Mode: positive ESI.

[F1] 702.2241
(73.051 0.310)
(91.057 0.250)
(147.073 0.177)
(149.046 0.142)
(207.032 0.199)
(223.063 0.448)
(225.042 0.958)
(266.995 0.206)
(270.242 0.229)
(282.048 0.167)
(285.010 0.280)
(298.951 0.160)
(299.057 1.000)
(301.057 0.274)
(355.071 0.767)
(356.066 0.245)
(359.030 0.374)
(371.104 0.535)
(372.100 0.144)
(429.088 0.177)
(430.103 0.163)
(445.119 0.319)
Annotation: Reads as siloxane background ion. A better scan would help confirm this. tR 5.4 min.

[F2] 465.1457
(121.031 0.059)
(141.055 0.065) C7H9O3+
(165.053 0.045)
(167.036 0.512) C8H7O4+
(168.039 0.044)
(209.044 0.900) C10H9O5+
(210.046 0.071)
(242.057 0.081)
(243.065 0.055) C14H11O4+
(257.080 0.558) C15H13O4+
(258.087 0.090)
(285.076 0.534) C16H13O5+
(286.076 0.074)
(303.087 1.000) C16H15O6+
(304.090 0.155)
(319.045 0.068) C15H11O8+
Annotation: Tentatively COc1cc(O)c2c(=O)cc(C3(O)C=CC(OC4OC(CO)C(O)C(O)C4O)C=C3)oc2c1 or a related isomer (C22H24O11, [M+H]+). tR 2.2 min.
Possible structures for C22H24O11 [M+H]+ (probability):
  COc1cc(O)c2c(=O)cc(C3(O)C=CC(OC4OC(CO)C(O)C(O)C4O)C=C3)oc2c1 (42%)
  COc1cc(O)c2c(=O)cc(C3(O)C=CC(OC4C(CO)OC(O)C(O)C4O)C=C3)oc2c1 (5%)
  none of these (53%)

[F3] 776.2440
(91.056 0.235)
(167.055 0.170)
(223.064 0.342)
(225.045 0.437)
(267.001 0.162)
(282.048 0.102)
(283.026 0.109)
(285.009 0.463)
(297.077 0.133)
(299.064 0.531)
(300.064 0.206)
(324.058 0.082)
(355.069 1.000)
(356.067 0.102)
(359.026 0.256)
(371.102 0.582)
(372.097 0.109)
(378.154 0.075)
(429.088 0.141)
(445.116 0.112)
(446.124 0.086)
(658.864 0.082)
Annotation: Reads as siloxane background ion. tR 5.7 min.

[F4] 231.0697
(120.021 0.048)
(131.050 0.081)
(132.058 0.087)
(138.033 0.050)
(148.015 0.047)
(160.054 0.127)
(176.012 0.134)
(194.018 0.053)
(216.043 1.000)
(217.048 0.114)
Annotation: Probably not a sample metabolite as such: calcium adduct ion, CaC12H15O2+. tR 3.0 min.

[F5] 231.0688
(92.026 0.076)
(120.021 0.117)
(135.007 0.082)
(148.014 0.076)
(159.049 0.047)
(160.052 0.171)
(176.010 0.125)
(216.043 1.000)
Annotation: Probably not a sample metabolite as such: calcium adduct ion, CaC12H15O2+. tR 5.5 min.

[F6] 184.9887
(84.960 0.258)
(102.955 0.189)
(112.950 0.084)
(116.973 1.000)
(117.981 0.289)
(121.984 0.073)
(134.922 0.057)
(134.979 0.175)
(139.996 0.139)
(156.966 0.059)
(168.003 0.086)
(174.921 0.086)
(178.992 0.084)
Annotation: Reads as inorganic or metal-containing ion. A better scan would help confirm this. tR 7.8 min.

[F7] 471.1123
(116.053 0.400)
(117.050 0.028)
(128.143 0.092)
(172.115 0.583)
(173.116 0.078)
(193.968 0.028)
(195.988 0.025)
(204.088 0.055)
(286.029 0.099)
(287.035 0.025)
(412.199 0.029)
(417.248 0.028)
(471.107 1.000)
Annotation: Probably not a sample metabolite as such: aluminium adduct ion, AlC17H25O12Na+. tR 5.2 min.

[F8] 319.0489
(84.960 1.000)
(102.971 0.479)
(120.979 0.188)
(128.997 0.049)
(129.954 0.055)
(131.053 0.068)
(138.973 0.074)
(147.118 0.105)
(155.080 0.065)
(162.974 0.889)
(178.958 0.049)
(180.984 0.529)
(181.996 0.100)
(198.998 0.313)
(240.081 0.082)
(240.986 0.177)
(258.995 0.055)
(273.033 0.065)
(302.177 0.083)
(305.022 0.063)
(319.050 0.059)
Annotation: Reads as inorganic or metal-containing ion. tR 2.0 min.

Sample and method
Instrument: Maxis II HD Bruker q-TOF
Study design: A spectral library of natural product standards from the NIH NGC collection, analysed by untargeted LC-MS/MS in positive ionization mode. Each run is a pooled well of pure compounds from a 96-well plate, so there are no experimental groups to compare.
Run type: standard
Material: 4-methoxy-7-methylfuro[3,2-g]chromen-5-one
Project: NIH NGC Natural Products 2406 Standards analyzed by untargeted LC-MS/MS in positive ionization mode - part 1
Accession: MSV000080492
